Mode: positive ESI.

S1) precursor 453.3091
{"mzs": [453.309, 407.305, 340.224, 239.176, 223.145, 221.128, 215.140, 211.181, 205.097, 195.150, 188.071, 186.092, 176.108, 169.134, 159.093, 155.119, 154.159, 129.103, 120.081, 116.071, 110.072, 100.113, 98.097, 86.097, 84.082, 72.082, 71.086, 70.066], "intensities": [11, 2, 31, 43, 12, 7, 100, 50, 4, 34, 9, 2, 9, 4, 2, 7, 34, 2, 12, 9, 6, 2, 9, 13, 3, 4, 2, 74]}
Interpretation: C23H41N4O5+; most likely C23H40N4O5 as [M+H]+. No structure assigned. Eluted at 5.3 min.
Fragment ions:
  70.066: C4H8N+
  72.082: C4H10N+
  86.097: C5H12N+
  98.097: C6H12N+
  110.072: C5H8N3+
  116.071: C5H10NO2+
  120.081: C8H10N+
  154.159: C10H20N+
  155.119: C8H15N2O+
  176.108: C11H14NO+
  188.071: C11H10NO2+
  195.150: C11H19N2O+
  205.097: C11H13N2O2+
  211.181: C12H23N2O+
  215.140: C10H19N2O3+
  221.128: C12H17N2O2+
  223.145: C12H19N2O2+
  239.176: C13H23N2O2+
  340.224: C17H30N3O4+ loss of C6H11NO
  453.309: C23H41N4O5+ (precursor)

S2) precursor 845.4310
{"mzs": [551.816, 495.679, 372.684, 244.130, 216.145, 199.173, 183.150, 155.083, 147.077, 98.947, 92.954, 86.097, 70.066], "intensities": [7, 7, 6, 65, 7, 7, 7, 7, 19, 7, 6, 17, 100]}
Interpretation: Low-mass fragments fit 155.083 C7H11N2O2+, 147.077 C5H11N2O3+, 86.097 C5H12N+. No confident formula. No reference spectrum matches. Eluted at 6.4 min.

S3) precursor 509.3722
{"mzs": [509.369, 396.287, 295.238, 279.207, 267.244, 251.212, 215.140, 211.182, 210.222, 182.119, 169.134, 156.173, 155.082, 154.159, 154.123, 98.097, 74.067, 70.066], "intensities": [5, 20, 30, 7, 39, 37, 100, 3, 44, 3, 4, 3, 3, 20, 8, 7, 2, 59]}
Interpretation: Low-mass fragments fit 154.159 C10H20N+, 154.123 C9H16NO+, 98.097 C6H12N+. No confident formula. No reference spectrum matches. Eluted at 8.2 min.

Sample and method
Source: Akkermansia muciniphila
MS platform: Q Exactive
Preparation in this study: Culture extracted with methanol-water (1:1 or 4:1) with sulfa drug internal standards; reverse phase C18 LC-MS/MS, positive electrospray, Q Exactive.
Extract: methanol-water 1:1
Method: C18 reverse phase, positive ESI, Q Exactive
Time: 18 h
Treatment: no chemical mixture (control)
Strain: ATCC BAA-835
Project: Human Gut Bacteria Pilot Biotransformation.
